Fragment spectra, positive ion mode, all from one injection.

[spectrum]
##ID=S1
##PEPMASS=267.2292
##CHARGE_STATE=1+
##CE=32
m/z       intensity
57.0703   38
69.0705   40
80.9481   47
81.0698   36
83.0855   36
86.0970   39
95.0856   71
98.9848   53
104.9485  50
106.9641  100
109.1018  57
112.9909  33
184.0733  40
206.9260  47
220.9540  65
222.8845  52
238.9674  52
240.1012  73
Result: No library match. Formula: undetermined. Low-mass fragments fit 57.0703 C4H9+. The spectrum may be mixed. Retention 15.0 min.

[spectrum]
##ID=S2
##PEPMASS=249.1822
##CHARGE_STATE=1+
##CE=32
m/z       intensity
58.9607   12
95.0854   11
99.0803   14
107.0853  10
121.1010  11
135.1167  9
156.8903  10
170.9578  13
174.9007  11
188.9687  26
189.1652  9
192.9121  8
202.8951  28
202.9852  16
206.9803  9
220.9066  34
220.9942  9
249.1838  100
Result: Reads as inorganic or metal-containing ion. Confidence 0.80. The spectrum may be mixed. Retention 15.0 min.

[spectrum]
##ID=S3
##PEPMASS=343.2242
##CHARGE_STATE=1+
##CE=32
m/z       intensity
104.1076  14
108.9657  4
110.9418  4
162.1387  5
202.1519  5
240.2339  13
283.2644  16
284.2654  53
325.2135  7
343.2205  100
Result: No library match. Formula: undetermined. Neutral losses: H2O to 325.2135. Low-mass fragments fit 104.1076 C5H14NO+. Commonly read as 104.1076 (choline), though other structures fit. Retention 15.1 min.

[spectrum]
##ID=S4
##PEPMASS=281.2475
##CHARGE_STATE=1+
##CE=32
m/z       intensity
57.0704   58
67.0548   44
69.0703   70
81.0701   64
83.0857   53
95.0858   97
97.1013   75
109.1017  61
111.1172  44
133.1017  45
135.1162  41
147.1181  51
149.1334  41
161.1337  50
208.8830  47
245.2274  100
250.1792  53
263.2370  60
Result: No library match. Formula: undetermined. Neutral losses: H2O to 263.2370, 2 H2O to 245.2274. Low-mass fragments fit 111.1172 C8H15+, 109.1017 C8H13+, 97.1013 C7H13+, 95.0858 C7H11+, 83.0857 C6H11+, 81.0701 C6H9+, 69.0703 C5H9+, 67.0548 C5H7+, 57.0704 C4H9+. The spectrum may be mixed. Retention 15.1 min.

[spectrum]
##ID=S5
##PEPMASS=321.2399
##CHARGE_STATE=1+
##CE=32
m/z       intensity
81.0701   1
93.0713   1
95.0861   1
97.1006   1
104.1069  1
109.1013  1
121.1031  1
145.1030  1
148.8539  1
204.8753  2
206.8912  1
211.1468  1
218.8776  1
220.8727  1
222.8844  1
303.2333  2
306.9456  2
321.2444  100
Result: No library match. Formula: undetermined. Low-mass fragments fit 109.1013 C8H13+, 104.1069 C5H14NO+, 95.0861 C7H11+, 81.0701 C6H9+. Commonly read as 104.1069 (choline), though other structures fit. Retention 15.1 min.

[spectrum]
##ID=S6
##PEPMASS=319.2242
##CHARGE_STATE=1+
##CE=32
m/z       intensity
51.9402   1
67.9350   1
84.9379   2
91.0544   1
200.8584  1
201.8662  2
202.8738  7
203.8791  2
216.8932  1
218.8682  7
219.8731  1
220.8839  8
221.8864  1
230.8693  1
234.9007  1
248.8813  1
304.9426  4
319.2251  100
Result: Ion formula C18H32NaO3+; adduct and structure open. This ion alone may not settle the call. Retention 15.1 min.

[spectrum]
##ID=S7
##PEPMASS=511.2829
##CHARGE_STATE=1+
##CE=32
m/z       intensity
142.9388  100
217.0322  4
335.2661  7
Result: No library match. Formula candidates: C28H48O2PS2+, score 0.13. Retention 15.1 min.

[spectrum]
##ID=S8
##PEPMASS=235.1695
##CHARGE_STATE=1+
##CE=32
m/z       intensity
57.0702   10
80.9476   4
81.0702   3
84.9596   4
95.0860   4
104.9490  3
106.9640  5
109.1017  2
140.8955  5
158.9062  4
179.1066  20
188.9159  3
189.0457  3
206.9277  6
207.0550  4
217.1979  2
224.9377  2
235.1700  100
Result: Ion formula C15H23O2+; adduct and structure open. The spectrum may be mixed. Retention 15.1 min.

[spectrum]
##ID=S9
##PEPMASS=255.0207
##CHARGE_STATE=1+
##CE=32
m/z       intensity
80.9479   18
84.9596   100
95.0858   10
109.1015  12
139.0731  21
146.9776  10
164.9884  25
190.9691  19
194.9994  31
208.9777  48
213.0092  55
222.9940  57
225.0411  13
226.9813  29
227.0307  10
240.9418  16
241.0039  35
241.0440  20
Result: Probably not a sample metabolite as such: calcium adduct ion, CaC6H15O6S+. Confidence 0.57. The spectrum may be mixed. Retention 15.1 min.

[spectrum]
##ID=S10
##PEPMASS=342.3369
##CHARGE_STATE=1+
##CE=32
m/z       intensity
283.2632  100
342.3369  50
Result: [M]+ of C21H44NO2; a weak lead is hexadecanoylcholine, CCCCCCCCCCCCCCCC(=O)OCC[N+](C)(C)C or something close to it. Likely class: Organonitrogen compounds. Confidence 0.52. Retention 15.1 min.
Chance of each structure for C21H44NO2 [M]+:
0.41 hexadecanoylcholine, CCCCCCCCCCCCCCCC(=O)OCC[N+](C)(C)C
0.59 none of these
Assigned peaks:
283.2632 = C18H35O2+ loss of C3H9N
342.3369 = precursor

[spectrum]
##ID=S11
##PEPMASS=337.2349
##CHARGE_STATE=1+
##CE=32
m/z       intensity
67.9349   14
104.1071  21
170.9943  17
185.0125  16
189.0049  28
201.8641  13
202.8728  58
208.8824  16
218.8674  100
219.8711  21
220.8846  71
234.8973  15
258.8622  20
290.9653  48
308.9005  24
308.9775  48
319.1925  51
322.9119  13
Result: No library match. Formula: undetermined. Low-mass fragments fit 104.1071 C5H14NO+. Commonly read as 104.1071 (choline), though other structures fit. The spectrum may be mixed. Retention 15.1 min.

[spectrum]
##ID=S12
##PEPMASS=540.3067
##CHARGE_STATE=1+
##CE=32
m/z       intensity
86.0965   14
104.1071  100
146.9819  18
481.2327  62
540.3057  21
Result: Likely formula C26H48NO7P ([M+Na]+, ion C26H48NNaO7P+). Likely class: Glycerophospholipids. Confidence 0.98. Retention 15.1 min.
Assigned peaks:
86.0965 = C5H12N+
104.1071 = C5H14NO+
146.9819 = C2H5NaO4P+
481.2327 = C23H39NaO7P+ loss of C3H9N
540.3057 = precursor

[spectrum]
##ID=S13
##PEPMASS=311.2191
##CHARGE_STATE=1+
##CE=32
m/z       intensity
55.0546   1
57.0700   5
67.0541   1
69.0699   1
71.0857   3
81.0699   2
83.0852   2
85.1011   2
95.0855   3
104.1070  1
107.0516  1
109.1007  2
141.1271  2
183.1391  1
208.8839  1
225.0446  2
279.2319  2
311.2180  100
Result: Ion formula probably C16H32NaO4+. Confidence 0.77. Retention 15.1 min.
Assigned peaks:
55.0546 = C4H7+
57.0700 = C4H9+
67.0541 = C5H7+
69.0699 = C5H9+
71.0857 = C5H11+
81.0699 = C6H9+
83.0852 = C6H11+
85.1011 = C6H13+
95.0855 = C7H11+
109.1007 = C8H13+
141.1271 = C9H17O+ loss of C7H15NaO3
183.1391 = C11H19O2+ loss of C5H13NaO2
311.2180 = precursor

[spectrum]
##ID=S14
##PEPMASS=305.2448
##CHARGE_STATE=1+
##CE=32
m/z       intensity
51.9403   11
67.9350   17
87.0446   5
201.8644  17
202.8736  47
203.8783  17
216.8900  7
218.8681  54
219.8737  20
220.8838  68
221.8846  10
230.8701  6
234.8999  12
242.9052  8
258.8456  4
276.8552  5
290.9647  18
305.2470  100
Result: Ion formula C18H34NaO2+; adduct and structure open. This ion alone may not settle the call. Much of the strong signal is not assigned to this ion. The spectrum may be mixed. Retention 15.1 min.

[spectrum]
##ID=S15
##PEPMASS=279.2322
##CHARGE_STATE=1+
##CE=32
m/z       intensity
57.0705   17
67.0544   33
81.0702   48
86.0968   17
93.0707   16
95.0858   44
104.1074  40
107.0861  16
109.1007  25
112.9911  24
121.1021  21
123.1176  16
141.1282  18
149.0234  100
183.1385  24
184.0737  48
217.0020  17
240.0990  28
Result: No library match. Formula: undetermined. Low-mass fragments fit 107.0861 C8H11+, 95.0858 C7H11+, 86.0968 C5H12N+, 81.0702 C6H9+, 67.0544 C5H7+. The spectrum may be mixed. Retention 15.1 min.

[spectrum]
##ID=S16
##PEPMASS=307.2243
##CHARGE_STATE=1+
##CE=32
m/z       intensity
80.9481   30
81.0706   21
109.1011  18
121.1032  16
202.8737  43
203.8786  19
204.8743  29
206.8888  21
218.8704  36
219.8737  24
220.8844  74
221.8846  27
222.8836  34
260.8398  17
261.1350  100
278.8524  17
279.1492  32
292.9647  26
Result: Ion formula probably C17H32NaO3+. This ion alone may not settle the call. The spectrum may be mixed. Retention 15.1 min.

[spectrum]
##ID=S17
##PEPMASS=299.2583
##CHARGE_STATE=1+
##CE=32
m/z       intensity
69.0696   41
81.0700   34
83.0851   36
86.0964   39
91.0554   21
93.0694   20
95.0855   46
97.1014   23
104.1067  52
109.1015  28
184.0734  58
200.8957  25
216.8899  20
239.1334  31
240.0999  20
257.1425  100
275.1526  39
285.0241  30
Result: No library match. Formula: undetermined. Low-mass fragments fit 109.1015 C8H13+, 97.1014 C7H13+, 95.0855 C7H11+, 93.0694 C7H9+, 86.0964 C5H12N+, 83.0851 C6H11+, 81.0700 C6H9+, 69.0696 C5H9+. The spectrum may be mixed. Retention 15.1 min.

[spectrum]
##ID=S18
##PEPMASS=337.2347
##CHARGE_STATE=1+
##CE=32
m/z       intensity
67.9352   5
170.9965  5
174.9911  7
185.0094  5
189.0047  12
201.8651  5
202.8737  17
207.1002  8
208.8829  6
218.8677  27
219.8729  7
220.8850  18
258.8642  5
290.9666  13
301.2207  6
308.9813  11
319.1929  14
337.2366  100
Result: Ion formula probably C18H34NaO4+. This spectrum alone may not be enough to confirm it. Much of the strong signal is not assigned to this ion. The spectrum may be mixed. Retention 15.2 min.

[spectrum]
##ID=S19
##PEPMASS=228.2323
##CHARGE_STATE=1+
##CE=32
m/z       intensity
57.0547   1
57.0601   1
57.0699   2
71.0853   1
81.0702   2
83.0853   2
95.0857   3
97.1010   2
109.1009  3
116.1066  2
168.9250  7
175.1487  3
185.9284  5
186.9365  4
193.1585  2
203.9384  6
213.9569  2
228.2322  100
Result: Ion formula C14H30NO+; adduct and structure open. A better scan would help confirm this. Retention 15.2 min.

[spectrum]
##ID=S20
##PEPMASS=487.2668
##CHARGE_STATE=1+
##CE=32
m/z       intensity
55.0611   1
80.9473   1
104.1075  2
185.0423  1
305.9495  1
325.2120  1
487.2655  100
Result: Ion formula probably C26H40NaO7+. A better scan would help confirm this. Retention 15.2 min.

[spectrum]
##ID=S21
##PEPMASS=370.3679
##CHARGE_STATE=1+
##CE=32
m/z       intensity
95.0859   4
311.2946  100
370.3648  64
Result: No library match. Formula candidates: C23H48NO2+, score 0.85. Top candidate: [M+H]+ of C23H47NO2. Under C23H48NO2+: assigned ions: 311.2946 C20H39O2+, 95.0859 C7H11+. Neutral losses: C3H9N to 311.2946. Retention 15.2 min.

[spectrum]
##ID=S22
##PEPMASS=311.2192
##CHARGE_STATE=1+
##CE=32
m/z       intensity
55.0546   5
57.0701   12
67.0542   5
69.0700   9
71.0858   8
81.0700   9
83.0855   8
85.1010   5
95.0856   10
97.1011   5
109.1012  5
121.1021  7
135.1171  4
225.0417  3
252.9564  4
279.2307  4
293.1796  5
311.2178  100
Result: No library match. Formula: undetermined. Low-mass fragments fit 109.1012 C8H13+, 97.1011 C7H13+, 95.0856 C7H11+, 85.1010 C6H13+, 83.0855 C6H11+, 81.0700 C6H9+, 71.0858 C5H11+, 69.0700 C5H9+, 67.0542 C5H7+, 57.0701 C4H9+, 55.0546 C4H7+. The spectrum may be mixed. Retention 15.2 min.

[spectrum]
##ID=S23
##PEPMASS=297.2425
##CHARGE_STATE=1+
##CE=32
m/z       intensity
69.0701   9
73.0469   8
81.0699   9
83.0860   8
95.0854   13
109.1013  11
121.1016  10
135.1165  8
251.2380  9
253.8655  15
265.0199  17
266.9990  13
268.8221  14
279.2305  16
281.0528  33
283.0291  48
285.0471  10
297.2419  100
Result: Ion formula probably C18H33O3+. The spectrum may be mixed. Retention 15.2 min.

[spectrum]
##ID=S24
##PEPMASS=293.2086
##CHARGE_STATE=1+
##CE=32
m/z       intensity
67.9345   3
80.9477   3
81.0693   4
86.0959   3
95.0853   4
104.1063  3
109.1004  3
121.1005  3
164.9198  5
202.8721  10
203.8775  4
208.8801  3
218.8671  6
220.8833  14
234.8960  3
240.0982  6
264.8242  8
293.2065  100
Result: Reads as inorganic or metal-containing ion. A better scan would help confirm this. Confidence 0.78. Retention 15.2 min.

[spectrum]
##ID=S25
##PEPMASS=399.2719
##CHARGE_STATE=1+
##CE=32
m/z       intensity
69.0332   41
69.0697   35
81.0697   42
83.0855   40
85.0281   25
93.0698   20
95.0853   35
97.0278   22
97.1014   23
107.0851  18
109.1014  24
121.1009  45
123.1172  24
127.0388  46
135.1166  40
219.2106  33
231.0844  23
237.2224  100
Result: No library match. Formula candidates: C20H40NaO6+, score 0.16. Low-mass fragments fit 135.1166 C10H15+, 127.0388 C6H7O3+, 123.1172 C9H15+, 121.1009 C9H13+, 109.1014 C8H13+, 107.0851 C8H11+, 97.1014 C7H13+, 95.0853 C7H11+, 93.0698 C7H9+, 85.0281 C4H5O2+, 83.0855 C6H11+, 81.0697 C6H9+, 69.0697 C5H9+, 69.0332 C4H5O+. Retention 15.2 min.

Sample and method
Sample origin: Homo sapiens
Acquired on: Thermo Q Exactive HF-X Orbitrap
Material: NIST SRM 1950 blood plasma
Run type: standard
Run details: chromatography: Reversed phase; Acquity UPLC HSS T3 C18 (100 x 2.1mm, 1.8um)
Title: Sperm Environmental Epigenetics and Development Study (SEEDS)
